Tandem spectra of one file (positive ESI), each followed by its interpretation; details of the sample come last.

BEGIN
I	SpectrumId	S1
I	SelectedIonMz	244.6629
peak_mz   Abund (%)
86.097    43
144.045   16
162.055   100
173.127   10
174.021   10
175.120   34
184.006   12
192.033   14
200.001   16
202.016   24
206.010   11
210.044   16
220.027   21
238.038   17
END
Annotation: No formula scored well. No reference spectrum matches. Eluted at 142 s.

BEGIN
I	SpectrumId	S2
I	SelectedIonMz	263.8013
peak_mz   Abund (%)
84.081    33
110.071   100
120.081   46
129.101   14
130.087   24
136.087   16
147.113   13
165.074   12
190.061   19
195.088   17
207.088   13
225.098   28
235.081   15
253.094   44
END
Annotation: No formula scored well. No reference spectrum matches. Eluted at 150 s.

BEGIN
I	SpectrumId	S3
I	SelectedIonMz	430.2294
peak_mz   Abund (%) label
70.065    11        C4H8N+
84.080    10        C5H10N+
86.097    15        C5H12N+
110.073   10
129.103   12        C6H13N2O+
136.072   9         C3H10N3O3+
155.083   8
157.059   24
171.112   10        C8H15N2O2+
181.100   10        C14H13+
202.081   15        C7H12N3O4+
229.155   100       C11H21N2O3+
230.159   14
309.147   9
END
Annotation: Ion C18H32N5O7+, likely [M+H]+ of C18H31N5O7; structure open. Estimated probability 0.76. Eluted at 150 s.

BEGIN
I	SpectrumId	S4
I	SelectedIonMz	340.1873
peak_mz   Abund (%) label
84.081    8         C5H10N+
110.070   8
119.060   9         C7H7N2+
120.080   8         C8H10N+
121.076   28        C7H9N2+
129.101   11        C6H13N2O+
130.087   9         C6H12NO2+
136.077   8         C8H10NO+
147.055   100       C8H7N2O+
148.058   10
163.085   9         C9H11N2O+
175.119   10
322.175   14        C16H24N3O4+ (loss of H2O)
340.186   8         C16H26N3O5+ precursor
END
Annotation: Tentative composition C16H26N3O5+. This scan alone may not settle the call. Estimated probability 0.73. Eluted at 151 s.

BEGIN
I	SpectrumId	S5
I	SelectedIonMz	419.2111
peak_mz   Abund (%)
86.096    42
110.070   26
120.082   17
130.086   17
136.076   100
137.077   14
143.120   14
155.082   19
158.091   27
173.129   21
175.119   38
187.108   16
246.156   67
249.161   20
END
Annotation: Fragments with one fitting formula: 86.096 C5H12N+. No formula scored well. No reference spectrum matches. Eluted at 152 s.

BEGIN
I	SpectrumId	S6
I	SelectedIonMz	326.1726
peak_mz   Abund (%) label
84.043    13        C4H6NO+
84.081    15        C5H10N+
86.097    12        C5H12N+
110.071   39        C5H8N3+
112.088   12        C5H10N3+
120.080   61        C8H10N+
136.075   14        C8H10NO+
147.112   17        C6H15N2O2+
177.100   16
187.107   29        C8H15N2O3+
197.104   14        C10H15NO3+•
280.167   100       C14H22N3O3+ (loss of CH2O2)
281.169   16
326.168   16        C15H24N3O5+ precursor
END
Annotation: Tentative composition C15H24N3O5+. This scan alone may not settle the call. Estimated probability 0.70. Eluted at 153 s.

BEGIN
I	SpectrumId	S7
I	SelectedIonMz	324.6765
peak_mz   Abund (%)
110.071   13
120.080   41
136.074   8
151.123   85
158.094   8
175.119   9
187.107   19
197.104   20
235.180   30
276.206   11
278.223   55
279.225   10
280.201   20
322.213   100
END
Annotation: Fragments with one fitting formula: 120.080 C8H10N+. No formula scored well. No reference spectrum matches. Eluted at 155 s.

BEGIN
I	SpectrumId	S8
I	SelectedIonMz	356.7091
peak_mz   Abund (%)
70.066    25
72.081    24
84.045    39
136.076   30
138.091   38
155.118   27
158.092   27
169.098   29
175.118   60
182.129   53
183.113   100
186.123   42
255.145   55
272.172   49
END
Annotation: Fragments with one fitting formula: 155.118 C8H15N2O+, 136.076 C8H10NO+, 84.045 C4H6NO+, 72.081 C4H10N+. No formula scored well. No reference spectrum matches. Eluted at 157 s.

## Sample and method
Organism or sample type: Mus musculus
Acquired on: maXis
Preparation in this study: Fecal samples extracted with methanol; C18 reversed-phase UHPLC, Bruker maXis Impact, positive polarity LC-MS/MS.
Sample: material: feces; extract: methanol; method: C18 RP-UHPLC, positive mode, maXis Impact
Dataset: SEED Mouse Fecal
Accession: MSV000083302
